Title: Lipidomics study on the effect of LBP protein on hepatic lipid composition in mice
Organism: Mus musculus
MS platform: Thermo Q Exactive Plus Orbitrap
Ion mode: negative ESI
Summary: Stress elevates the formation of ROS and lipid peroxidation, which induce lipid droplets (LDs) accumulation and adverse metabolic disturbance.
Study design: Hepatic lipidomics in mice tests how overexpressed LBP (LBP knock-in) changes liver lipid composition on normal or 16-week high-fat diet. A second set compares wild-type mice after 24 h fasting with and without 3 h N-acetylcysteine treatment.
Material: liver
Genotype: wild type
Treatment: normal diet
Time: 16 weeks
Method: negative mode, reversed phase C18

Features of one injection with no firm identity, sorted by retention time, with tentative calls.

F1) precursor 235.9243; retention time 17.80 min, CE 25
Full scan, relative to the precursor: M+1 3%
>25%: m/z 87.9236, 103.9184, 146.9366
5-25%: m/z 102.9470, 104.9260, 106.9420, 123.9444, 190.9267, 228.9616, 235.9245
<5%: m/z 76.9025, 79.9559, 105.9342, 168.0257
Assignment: Reads as inorganic or metal-containing ion.

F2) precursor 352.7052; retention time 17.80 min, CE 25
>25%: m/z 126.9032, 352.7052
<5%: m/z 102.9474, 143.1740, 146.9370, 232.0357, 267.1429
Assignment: Reads as inorganic or metal-containing ion. A better scan would help confirm this.

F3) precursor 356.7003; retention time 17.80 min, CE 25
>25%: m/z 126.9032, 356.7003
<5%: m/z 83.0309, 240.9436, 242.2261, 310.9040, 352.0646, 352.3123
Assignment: Reads as inorganic or metal-containing ion.

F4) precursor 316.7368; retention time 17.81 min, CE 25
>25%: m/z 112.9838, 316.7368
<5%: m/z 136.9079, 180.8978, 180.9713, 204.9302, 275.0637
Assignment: Reads as inorganic or metal-containing ion. The spectrum may be mixed.

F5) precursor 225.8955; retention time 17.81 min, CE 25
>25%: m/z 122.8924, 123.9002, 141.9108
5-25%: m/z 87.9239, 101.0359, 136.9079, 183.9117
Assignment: Reads as inorganic or metal-containing ion.

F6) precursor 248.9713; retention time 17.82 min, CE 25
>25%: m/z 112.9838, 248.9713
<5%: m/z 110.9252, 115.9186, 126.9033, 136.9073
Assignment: Reads as inorganic or metal-containing ion.

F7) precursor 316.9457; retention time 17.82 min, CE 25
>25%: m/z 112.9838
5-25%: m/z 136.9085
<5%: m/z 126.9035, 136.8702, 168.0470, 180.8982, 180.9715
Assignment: Reads as inorganic or metal-containing ion. The spectrum may be mixed.

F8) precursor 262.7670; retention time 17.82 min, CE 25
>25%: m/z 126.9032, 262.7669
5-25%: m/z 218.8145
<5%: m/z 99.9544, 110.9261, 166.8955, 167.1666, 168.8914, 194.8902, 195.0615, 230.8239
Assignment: Reads as inorganic or metal-containing ion.

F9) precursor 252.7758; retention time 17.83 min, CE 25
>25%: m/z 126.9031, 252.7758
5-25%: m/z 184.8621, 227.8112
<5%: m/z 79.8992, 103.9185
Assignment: Reads as inorganic or metal-containing ion.

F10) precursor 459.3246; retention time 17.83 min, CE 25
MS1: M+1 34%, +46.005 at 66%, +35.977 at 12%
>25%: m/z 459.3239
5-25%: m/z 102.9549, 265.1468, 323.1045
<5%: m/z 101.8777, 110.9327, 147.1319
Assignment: Ion formula probably C32H43O2-. This ion alone may not settle the call.

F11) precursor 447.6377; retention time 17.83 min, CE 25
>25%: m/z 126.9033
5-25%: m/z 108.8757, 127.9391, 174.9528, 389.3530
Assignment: Reads as inorganic or metal-containing ion.

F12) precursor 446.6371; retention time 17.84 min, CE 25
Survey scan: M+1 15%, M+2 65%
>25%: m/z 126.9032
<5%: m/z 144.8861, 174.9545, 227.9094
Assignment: Reads as inorganic or metal-containing ion. A better scan would help confirm this.

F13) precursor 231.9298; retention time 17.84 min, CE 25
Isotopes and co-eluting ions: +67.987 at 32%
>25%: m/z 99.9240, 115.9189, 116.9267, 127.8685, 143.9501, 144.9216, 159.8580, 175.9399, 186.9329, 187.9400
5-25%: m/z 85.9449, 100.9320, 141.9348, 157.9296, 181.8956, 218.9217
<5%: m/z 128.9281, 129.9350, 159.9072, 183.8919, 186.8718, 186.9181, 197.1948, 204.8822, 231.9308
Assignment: Reads as inorganic or metal-containing ion.

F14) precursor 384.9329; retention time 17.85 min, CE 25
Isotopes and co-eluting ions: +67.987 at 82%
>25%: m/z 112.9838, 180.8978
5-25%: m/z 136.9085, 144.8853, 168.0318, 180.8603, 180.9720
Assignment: Reads as inorganic or metal-containing ion.

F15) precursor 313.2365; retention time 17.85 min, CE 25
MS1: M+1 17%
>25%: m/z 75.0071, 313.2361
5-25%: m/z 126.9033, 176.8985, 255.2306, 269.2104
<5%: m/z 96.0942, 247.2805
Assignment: Ion formula probably C18H33O4-.
